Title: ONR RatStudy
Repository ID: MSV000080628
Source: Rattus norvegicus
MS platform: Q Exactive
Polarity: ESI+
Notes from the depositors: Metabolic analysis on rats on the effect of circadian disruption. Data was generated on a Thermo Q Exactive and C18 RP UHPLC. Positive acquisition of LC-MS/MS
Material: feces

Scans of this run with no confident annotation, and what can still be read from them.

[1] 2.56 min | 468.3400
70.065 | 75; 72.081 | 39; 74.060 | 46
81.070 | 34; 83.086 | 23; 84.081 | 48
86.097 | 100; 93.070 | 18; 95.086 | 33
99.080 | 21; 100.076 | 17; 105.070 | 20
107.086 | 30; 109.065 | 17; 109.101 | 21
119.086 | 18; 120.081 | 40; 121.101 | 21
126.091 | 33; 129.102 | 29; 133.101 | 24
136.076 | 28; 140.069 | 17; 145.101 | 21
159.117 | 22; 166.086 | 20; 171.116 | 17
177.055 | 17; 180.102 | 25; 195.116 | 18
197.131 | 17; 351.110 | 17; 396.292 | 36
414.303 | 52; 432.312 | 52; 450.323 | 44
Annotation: By mass alone: 86.097 C5H12N+, 84.081 C5H10N+, 70.065 C4H8N+. Often a marker: 86.097 (leucine or isoleucine immonium), 84.081 (lysine or pipecolate immonium), 70.065 (proline immonium); isomers are possible.

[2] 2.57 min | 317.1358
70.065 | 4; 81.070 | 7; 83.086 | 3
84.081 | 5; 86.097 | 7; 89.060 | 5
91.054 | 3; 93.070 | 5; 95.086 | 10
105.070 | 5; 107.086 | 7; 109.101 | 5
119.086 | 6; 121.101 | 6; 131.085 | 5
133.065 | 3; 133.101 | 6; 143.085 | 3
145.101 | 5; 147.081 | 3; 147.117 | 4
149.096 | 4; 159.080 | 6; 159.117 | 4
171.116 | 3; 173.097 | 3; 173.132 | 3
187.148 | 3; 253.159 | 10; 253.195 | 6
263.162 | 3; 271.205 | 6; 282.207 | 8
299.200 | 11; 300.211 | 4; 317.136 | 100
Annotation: By mass alone: 107.086 C8H11+, 95.086 C7H11+, 81.070 C6H9+.

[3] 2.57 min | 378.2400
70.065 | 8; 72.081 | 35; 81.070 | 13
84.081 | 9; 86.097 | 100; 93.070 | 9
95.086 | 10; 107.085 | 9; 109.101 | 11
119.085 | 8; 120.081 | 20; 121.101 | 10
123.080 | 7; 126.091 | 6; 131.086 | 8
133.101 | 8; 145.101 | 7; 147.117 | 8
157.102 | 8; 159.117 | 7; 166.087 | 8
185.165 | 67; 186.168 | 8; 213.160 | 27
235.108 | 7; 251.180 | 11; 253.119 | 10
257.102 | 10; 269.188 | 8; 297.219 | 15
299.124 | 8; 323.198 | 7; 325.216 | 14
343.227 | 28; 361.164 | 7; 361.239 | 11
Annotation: [M+H]+ of C20H31N3O4; a weak lead is Val-Ile-Phe, CCC(C)C(NC(=O)C(N)C(C)C)C(=O)NC(Cc1ccccc1)C(=O)O or something close to it. A better scan would help confirm this.
Candidates for C20H31N3O4 [M+H]+, with the chance of each: Val-Leu-Phe, CC(C)CC(NC(=O)C(N)C(C)C)C(=O)NC(Cc1ccccc1)C(=O)O (15%) | Val-Ile-Phe, CCC(C)C(NC(=O)C(N)C(C)C)C(=O)NC(Cc1ccccc1)C(=O)O (6%) | not listed (79%)

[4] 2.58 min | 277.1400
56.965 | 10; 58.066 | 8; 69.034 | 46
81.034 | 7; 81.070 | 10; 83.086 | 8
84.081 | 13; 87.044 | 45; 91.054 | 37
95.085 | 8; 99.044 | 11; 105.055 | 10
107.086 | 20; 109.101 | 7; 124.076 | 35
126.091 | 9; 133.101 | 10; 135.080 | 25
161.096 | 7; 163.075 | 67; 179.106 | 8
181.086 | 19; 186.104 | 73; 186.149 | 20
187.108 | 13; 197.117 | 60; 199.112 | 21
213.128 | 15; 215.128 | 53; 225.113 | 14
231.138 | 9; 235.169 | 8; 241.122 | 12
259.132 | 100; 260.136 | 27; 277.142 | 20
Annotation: By mass alone: 91.054 C7H7+, 87.044 C4H7O2+, 69.034 C4H5O+. Often a marker: 91.054 (benzyl or tropylium); isomers are possible.

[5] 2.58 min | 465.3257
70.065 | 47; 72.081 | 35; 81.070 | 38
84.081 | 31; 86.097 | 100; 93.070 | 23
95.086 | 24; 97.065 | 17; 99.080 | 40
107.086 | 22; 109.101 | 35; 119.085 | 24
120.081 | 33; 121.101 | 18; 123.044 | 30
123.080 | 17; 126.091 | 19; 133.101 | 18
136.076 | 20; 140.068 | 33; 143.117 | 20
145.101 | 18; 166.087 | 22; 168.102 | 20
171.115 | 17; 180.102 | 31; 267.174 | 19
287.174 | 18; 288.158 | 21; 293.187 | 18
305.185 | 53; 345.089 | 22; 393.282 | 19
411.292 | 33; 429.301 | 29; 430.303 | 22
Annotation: By mass alone: 86.097 C5H12N+, 81.070 C6H9+, 70.065 C4H8N+. Often a marker: 86.097 (leucine or isoleucine immonium), 70.065 (proline immonium); isomers are possible.

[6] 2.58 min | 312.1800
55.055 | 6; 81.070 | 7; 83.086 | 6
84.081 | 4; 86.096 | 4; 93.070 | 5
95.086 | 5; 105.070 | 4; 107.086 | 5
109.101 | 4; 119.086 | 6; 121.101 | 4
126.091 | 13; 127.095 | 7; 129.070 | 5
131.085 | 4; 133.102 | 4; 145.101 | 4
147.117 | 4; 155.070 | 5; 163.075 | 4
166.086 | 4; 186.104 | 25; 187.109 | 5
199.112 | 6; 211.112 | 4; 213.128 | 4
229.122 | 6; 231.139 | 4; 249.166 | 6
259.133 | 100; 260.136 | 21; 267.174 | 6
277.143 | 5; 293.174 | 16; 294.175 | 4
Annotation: Ion formula probably C16H26NO5+. A better scan would help confirm this.

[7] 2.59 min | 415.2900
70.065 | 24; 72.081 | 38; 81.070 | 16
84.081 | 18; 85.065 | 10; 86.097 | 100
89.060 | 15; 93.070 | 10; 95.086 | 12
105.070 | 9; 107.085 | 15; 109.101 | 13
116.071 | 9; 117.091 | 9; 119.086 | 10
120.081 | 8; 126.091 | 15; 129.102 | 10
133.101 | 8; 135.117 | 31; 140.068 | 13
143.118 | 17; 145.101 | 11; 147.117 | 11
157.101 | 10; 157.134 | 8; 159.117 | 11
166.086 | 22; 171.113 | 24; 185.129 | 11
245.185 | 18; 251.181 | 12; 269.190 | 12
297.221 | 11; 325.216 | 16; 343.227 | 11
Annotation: Likely formula C20H38N4O5 ([M+H]+, ion C20H39N4O5+). A better scan would help confirm this.

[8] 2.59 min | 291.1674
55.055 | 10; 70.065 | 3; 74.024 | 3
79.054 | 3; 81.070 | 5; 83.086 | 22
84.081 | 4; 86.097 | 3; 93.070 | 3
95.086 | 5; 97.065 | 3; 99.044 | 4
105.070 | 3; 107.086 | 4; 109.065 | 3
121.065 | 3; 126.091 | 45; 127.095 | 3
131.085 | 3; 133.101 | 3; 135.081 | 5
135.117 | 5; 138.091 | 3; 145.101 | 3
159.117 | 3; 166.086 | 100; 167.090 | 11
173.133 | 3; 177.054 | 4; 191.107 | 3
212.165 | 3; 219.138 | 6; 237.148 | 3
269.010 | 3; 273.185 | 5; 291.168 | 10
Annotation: By mass alone: 83.086 C6H11+, 81.070 C6H9+, 55.055 C4H7+.

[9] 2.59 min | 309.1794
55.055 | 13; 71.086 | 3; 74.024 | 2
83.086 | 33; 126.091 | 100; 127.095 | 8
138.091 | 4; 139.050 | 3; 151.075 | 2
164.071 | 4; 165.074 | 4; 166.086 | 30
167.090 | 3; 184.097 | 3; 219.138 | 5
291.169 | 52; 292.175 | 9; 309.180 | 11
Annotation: Ion formula probably C14H26N2NaO4+. The call may need more than this one scan.

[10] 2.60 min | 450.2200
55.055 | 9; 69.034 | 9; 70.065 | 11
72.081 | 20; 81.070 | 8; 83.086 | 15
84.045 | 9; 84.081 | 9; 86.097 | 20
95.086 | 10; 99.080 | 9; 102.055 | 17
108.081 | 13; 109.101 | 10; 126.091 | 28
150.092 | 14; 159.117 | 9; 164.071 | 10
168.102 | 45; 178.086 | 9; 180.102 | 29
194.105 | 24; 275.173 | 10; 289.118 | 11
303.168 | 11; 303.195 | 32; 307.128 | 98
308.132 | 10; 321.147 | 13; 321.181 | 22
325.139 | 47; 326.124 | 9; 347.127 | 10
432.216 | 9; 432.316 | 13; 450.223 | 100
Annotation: By mass alone: 102.055 C4H8NO2+, 86.097 C5H12N+, 72.081 C4H10N+. Often a marker: 86.097 (leucine or isoleucine immonium); isomers are possible.

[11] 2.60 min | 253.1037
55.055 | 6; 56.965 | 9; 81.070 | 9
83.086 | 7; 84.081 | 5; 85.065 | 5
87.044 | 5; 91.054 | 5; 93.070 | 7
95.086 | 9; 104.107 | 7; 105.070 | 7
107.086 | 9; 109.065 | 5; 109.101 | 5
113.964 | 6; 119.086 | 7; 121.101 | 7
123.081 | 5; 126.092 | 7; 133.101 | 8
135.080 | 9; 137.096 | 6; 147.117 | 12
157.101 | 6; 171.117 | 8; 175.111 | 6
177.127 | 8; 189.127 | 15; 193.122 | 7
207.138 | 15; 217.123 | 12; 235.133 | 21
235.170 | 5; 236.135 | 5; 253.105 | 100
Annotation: By mass alone: 107.086 C8H11+, 95.086 C7H11+, 81.070 C6H9+.

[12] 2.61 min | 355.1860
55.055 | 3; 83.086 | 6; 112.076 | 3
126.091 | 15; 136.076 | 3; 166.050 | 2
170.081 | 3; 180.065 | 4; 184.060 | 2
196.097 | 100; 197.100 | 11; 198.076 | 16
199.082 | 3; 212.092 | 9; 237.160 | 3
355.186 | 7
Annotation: Candidate ion formulas, none certain: C17H27N2O6+ (score 0.38, explains 90%). By mass alone: 83.086 C6H11+.

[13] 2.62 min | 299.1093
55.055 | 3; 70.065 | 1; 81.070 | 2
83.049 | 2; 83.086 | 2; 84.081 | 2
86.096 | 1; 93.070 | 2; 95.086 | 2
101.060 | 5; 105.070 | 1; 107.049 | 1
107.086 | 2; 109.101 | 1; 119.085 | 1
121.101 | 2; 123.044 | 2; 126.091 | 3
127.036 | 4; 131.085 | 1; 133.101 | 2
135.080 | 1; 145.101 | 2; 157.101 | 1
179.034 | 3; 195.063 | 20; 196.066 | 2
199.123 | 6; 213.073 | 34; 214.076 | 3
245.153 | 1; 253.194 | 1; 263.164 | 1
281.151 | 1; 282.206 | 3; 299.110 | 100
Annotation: Fragment formulas: 213.073 C8H14NaO5+, 195.063 C8H12NaO4+. [M+Na]+ of C12H20O7; best candidate, uncertain: 3R-[3R-(3R-Hydroxybutyryloxy)-butyryloxy)buteric acid, CC(O)CC(=O)OC(C)CC(=O)OC(C)CC(=O)O.
Candidates for C12H20O7 [M+Na]+, with the chance of each: 3R-[3R-(3R-Hydroxybutyryloxy)-butyryloxy)buteric acid, CC(O)CC(=O)OC(C)CC(=O)OC(C)CC(=O)O (56%) | 2-[3-(4-hydroxybutanoyloxy)butanoyloxy]butanoic acid, CCC(OC(=O)CC(C)OC(=O)CCCO)C(=O)O (3%) | not listed (41%)

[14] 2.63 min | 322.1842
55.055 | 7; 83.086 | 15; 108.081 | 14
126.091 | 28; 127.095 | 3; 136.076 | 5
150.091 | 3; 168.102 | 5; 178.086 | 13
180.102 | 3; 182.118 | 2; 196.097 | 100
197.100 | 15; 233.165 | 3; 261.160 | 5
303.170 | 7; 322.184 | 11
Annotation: Ion formula probably C17H25N2O4+. What was isolated is the M+1 isotope of that ion.

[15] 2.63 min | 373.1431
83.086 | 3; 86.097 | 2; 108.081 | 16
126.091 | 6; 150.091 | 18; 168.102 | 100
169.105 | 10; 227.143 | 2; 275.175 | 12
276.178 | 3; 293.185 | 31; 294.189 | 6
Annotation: Candidate ion formulas, none certain: C16H25N2O6S+ (score 0.25, explains 81%). Neutral losses: SO3 to 293.185. By mass alone: 108.081 C7H10N+.

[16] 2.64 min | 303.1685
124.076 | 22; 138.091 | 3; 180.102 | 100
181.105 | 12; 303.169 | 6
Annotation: Fragment formulas: 180.102 C10H14NO2+, 124.076 C7H10NO+. Ion formula probably C17H23N2O3+.
